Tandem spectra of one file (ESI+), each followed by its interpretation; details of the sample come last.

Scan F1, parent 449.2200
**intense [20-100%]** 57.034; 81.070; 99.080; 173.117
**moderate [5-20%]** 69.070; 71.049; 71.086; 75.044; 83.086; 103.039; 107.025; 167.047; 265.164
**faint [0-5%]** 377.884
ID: Fragments with one fitting formula: 173.117 C9H17O3+, 103.039 C4H7O3+, 99.080 C6H11O+, 83.086 C6H11+, 81.070 C6H9+, 75.044 C3H7O2+, 71.086 C5H11+, 71.049 C4H7O+, 69.070 C5H9+, 57.034 C3H5O+. Ranked ion formulas (unconfirmed): C24H34ClN2O4+ (92% of fragment height). Retention time: 2.9 min.

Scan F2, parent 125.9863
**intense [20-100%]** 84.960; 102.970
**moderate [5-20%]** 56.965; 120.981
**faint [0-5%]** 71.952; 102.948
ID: Likely calcium adduct ion: CaC3H4NO2+. Confidence 0.65. Retention time: 2.9 min.

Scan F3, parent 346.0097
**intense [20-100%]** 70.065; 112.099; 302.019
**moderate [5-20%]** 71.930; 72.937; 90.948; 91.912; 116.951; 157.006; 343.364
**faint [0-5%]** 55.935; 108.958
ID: Neutral losses: CO2 to 302.019. Fragments with one fitting formula: 70.065 C4H8N+. Retention time: 3.0 min.

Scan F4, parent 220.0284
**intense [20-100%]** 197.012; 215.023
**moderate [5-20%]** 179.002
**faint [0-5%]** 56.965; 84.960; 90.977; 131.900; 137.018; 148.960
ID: Reads as metal adduct ion. Confidence 0.87. Retention time: 3.0 min.

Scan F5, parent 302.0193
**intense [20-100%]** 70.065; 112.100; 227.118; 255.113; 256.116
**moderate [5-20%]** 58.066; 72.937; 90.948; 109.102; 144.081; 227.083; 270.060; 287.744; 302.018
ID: Fragments with one fitting formula: 70.065 C4H8N+, 58.066 C3H8N+. Retention time: 3.0 min.

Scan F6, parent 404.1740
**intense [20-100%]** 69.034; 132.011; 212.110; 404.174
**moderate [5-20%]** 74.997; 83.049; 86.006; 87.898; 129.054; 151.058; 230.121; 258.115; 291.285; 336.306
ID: Neutral losses: C6H10O4 to 258.115. Ranked ion formulas (unconfirmed): C18H30NO7S+ (78% of fragment height). If C18H30NO7S+: fragments: 258.115 C12H20NO3S+, 230.121 C11H20NO2S+, 212.110 C11H18NOS+, 151.058 C9H11S+, 129.054 C6H9O3+, 83.049 C5H7O+, 69.034 C4H5O+. Retention time: 3.1 min.

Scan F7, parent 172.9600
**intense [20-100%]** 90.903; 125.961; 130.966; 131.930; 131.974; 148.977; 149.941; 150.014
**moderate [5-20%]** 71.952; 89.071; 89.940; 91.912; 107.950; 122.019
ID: Reads as inorganic or metal-containing ion. Confidence 0.80. Retention time: 3.1 min.

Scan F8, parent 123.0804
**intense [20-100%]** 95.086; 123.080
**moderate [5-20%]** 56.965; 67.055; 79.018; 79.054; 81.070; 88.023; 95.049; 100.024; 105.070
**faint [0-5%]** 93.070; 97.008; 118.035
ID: Likely formula C8H10O ([M+H]+, ion C8H11O+). Confidence 0.85. Retention time: 3.1 min.
Assigned peaks: 123.080: C8H11O+ (precursor); 105.070: C8H9+ (loss of H2O); 95.086: C7H11+ (loss of CO); 95.049: C6H7O+ (loss of C2H4); 93.070: C7H9+ (loss of CH2O); 81.070: C6H9+ (loss of C2H2O); 79.054: C6H7+ (loss of C2H4O); 79.018: C5H3O+ (loss of C3H8); 67.055: C5H7+ (loss of C3H4O)

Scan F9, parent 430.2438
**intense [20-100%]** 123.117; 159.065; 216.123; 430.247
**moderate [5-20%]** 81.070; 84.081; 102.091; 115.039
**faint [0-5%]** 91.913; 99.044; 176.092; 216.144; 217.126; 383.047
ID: Likely COC(=O)CCC(=O)OCCN1C(C)(C)CC(OC(=O)CCC(=O)OC)CC1(C)C (C21H35NO8, [M+H]+). Likely class: Carboxylic acids and derivatives. Confidence 0.78. Retention time: 3.1 min.
Assigned peaks: 430.247: C21H36NO8+ (precursor); 216.123: C10H18NO4+; 159.065: C7H11O4+ from *CCOC(=O)CCC(=O)OC; 123.117: C9H15+; 115.039: C5H7O3+ from *C(=O)CCC(=O)OC; 102.091: C5H12NO+; 84.081: C5H10N+ tetrahydropyridinium (piperidine type); 81.070: C6H9+
Chance of each structure for C21H35NO8 [M+H]+: COC(=O)CCC(=O)OCCN1C(C)(C)CC(OC(=O)CCC(=O)OC)CC1(C)C (0.78); not listed (0.22)

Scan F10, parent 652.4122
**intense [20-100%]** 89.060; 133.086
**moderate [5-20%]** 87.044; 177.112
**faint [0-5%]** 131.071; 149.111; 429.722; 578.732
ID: Likely HO-PEG14-OH, OCCOCCOCCOCCOCCOCCOCCOCCOCCOCCOCCOCCOCCOCCO (C28H58O15, [M+NH4]+). Likely class: Organooxygen compounds. Confidence 0.86. Retention time: 3.1 min.
Assigned peaks: 177.112: C8H17O4+ from *CCOCCOCCOCCO; 133.086: C6H13O3+ from *CCOCCOCCO; 89.060: C4H9O2+ from *CCOCCO; 87.044: C4H7O2+
Chance of each structure for C28H58O15 [M+NH4]+: HO-PEG14-OH, OCCOCCOCCOCCOCCOCCOCCOCCOCCOCCOCCOCCOCCOCCO (0.86); not listed (0.14)

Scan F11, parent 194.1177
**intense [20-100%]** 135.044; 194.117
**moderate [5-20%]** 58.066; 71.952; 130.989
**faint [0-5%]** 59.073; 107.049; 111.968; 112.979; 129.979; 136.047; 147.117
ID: Likely formula C11H16NO2 ([M]+, ion C11H16NO2+). Confidence 0.81. Retention time: 3.1 min.
Assigned peaks: 194.117: C11H16NO2+ (precursor); 135.044: C8H7O2+ (loss of C3H9N); 107.049: C7H7O+ (loss of C4H9NO); 58.066: C3H8N+
Chance of each structure for C11H16NO2 [M]+: (4-carboxyphenyl)methyl-trimethylazanium, C[N+](C)(C)Cc1ccc(C(=O)O)cc1 (0.48); (3-carboxyphenyl)methyl-trimethylazanium, C[N+](C)(C)Cc1cccc(C(=O)O)c1 (0.03); not listed (0.49)

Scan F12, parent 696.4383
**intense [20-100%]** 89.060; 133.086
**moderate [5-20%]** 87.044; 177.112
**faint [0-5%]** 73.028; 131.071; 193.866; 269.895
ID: Likely HO-PEG15-OH, OCCOCCOCCOCCOCCOCCOCCOCCOCCOCCOCCOCCOCCOCCOCCO (C30H62O16, [M+NH4]+). Likely class: Organooxygen compounds. Confidence 0.89. Retention time: 3.2 min.
Assigned peaks: 177.112: C8H17O4+ from *CCOCCOCCOCCO; 133.086: C6H13O3+ from *CCOCCOCCO; 89.060: C4H9O2+ from *CCOCCO; 87.044: C4H7O2+
Chance of each structure for C30H62O16 [M+NH4]+: HO-PEG15-OH, OCCOCCOCCOCCOCCOCCOCCOCCOCCOCCOCCOCCOCCOCCOCCO (0.89); not listed (0.11)

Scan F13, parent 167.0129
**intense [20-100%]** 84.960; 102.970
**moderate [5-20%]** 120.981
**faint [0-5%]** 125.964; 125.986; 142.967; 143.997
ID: Reads as inorganic or metal-containing ion. Confidence 0.80. Retention time: 3.2 min.

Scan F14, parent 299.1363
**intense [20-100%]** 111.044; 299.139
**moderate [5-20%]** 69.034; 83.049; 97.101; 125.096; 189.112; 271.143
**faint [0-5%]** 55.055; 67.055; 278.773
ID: Tentative composition C17H19N2O3+. Confidence 0.69. Retention time: 3.2 min.
Assigned peaks: 299.139: C17H19N2O3+ (precursor); 271.143: C16H19N2O2+ (loss of CO); 125.096: C8H13O+; 111.044: C6H7O2+; 97.101: C7H13+; 83.049: C5H7O+; 69.034: C4H5O+; 67.055: C5H7+; 55.055: C4H7+

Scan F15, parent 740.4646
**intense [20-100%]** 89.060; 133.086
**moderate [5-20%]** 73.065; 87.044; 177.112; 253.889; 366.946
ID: Likely HO-PEG16-OH, OCCOCCOCCOCCOCCOCCOCCOCCOCCOCCOCCOCCOCCOCCOCCOCCO (C32H66O17, [M+NH4]+). Likely class: Organooxygen compounds. Confidence 0.83. Retention time: 3.3 min.
Assigned peaks: 177.112: C8H17O4+ from *CCOCCOCCOCCO; 133.086: C6H13O3+ from *CCOCCOCCO; 89.060: C4H9O2+ from *CCOCCO; 87.044: C4H7O2+; 73.065: C4H9O+
Chance of each structure for C32H66O17 [M+NH4]+: HO-PEG16-OH, OCCOCCOCCOCCOCCOCCOCCOCCOCCOCCOCCOCCOCCOCCOCCOCCO (0.83); not listed (0.17)

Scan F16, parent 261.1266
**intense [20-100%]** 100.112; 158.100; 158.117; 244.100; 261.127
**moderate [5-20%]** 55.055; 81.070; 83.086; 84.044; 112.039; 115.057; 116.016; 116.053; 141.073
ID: Tentatively 2-[(2-pentyl-1,3-thiazolidine-4-carbonyl)amino]acetic acid, CCCCCC1NC(C(=O)NCC(=O)O)CS1 or a related isomer (C11H20N2O3S, [M+H]+). Likely class: Carboxylic acids and derivatives. Confidence 0.66. Retention time: 3.3 min.
Assigned peaks: 261.127: C11H21N2O3S+ (precursor); 244.100: C11H18NO3S+ (loss of NH3); 158.117: C8H16NO2+; 158.100: C8H16NS+; 141.073: C8H13S+; 116.053: C5H10NS+; 116.016: C4H6NOS+; 115.057: C6H11S+; 112.039: C5H6NO2+; 100.112: C6H14N+; 84.044: C4H6NO+; 83.086: C6H11+; 81.070: C6H9+; 55.055: C4H7+
Chance of each structure for C11H20N2O3S [M+H]+: 2-[(2-pentyl-1,3-thiazolidine-4-carbonyl)amino]acetic acid, CCCCCC1NC(C(=O)NCC(=O)O)CS1 (0.66); not listed (0.34)

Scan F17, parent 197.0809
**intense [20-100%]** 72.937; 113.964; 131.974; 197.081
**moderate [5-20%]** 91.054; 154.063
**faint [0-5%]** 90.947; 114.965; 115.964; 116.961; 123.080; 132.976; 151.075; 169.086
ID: Likely formula C10H12O4 ([M+H]+, ion C10H13O4+). Some main peaks are unassigned, so the spectrum may be mixed. Retention time: 3.3 min.

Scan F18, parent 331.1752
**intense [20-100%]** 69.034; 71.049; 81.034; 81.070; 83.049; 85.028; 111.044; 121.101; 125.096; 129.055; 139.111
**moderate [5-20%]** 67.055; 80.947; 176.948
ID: Tentative composition C16H27O7+. This scan alone may not settle the call. Confidence 0.73. Retention time: 3.4 min.
Assigned peaks: 139.111: C9H15O+; 129.055: C6H9O3+; 125.096: C8H13O+; 121.101: C9H13+; 111.044: C6H7O2+; 85.028: C4H5O2+; 83.049: C5H7O+; 81.070: C6H9+; 81.034: C5H5O+; 71.049: C4H7O+; 69.034: C4H5O+; 67.055: C5H7+

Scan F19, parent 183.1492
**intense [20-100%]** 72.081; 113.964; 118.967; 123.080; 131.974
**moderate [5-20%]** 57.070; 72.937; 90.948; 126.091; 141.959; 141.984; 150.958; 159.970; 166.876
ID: Ion formula C10H19N2O+; adduct and structure open. Retention time: 3.4 min.

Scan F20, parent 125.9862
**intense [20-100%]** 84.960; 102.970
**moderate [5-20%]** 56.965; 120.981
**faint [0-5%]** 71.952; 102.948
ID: Likely calcium adduct ion: CaC3H4NO2+. Confidence 0.65. Retention time: 3.4 min.

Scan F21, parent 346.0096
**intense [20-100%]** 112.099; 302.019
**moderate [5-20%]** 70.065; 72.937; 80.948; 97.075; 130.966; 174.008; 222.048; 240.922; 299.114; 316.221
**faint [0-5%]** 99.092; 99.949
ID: Neutral losses: CO2 to 302.019. Fragments with one fitting formula: 97.075 C5H9N2+, 70.065 C4H8N+. Retention time: 3.5 min.

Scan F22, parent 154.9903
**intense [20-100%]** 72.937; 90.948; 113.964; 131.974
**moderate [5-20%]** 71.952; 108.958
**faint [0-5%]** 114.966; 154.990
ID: Reads as inorganic or metal-containing ion. Confidence 0.80. Retention time: 3.5 min.

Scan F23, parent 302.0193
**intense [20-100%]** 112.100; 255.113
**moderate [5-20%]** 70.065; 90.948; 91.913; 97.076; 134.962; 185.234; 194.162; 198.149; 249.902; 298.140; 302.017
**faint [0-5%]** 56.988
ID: Fragments with one fitting formula: 97.076 C5H9N2+, 70.065 C4H8N+. Retention time: 3.5 min.

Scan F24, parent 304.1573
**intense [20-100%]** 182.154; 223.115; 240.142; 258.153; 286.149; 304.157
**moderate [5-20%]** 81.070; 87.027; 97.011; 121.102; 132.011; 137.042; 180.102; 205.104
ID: Tentative composition C14H26NO4S+. Confidence 0.78. Retention time: 3.5 min.
Assigned peaks: 304.157: C14H26NO4S+ (precursor); 240.142: C13H22NOS+ (loss of CH2O2 + H2O); 223.115: C13H19OS+ (loss of CH7NO3); 205.104: C13H17S+ (loss of CH9NO4); 182.154: C11H20NO+; 180.102: C10H14NO2+; 137.042: C8H9S+; 132.011: C4H6NO2S+; 121.102: C9H13+; 97.011: C5H5S+; 87.027: C4H7S+; 81.070: C6H9+
Chance of each structure for C14H25NO4S [M+H]+: O=C(O)CCCCCCCCCC1NC(C(=O)O)CS1 (in silico) (0.18); not listed (0.82)

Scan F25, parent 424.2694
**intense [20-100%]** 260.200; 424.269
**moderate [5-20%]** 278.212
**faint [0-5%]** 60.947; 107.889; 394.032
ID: Tentative composition C23H38NO6+. Confidence 0.87. Retention time: 3.6 min.
Assigned peaks: 424.269: C23H38NO6+ (precursor); 278.212: C17H28NO2+; 260.200: C17H26NO+

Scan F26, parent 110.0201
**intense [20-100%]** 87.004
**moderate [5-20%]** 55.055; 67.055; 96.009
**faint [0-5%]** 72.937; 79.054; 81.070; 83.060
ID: Likely magnesium adduct ion: MgC2H4N3O+. This scan alone may not settle the call. Confidence 0.90. Retention time: 3.6 min.

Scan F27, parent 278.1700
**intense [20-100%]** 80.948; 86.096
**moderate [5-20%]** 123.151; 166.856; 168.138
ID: Fragments with one fitting formula: 86.096 C5H12N+. Retention time: 3.6 min.

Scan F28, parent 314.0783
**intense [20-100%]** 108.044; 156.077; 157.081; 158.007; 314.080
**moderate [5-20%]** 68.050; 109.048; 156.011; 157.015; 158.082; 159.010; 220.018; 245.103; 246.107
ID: Fragments with one fitting formula: 156.077 C6H10N3O2+, 108.044 C6H6NO+, 68.050 C4H6N+. Retention time: 3.6 min.

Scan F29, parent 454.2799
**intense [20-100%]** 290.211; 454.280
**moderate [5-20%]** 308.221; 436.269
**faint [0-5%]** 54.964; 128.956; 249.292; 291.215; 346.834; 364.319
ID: Likely formula C24H39NO7 ([M+H]+, ion C24H40NO7+). Confidence 0.85. Retention time: 3.7 min.
Assigned peaks: 454.280: C24H40NO7+ (precursor); 436.269: C24H38NO6+ (loss of H2O); 308.221: C18H30NO3+; 290.211: C18H28NO2+

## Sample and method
Organism or sample type: Homo sapiens
Acquired on: Q Exactive
Sample metadata: material: blood plasma; method: C18 positive mode Q Exactive; clinical group: healthy baseline; extract: methanol-water (4:1); time: Visit1; sampling clock time: 8:05
Data set: ONR Primary - Human-Plasma
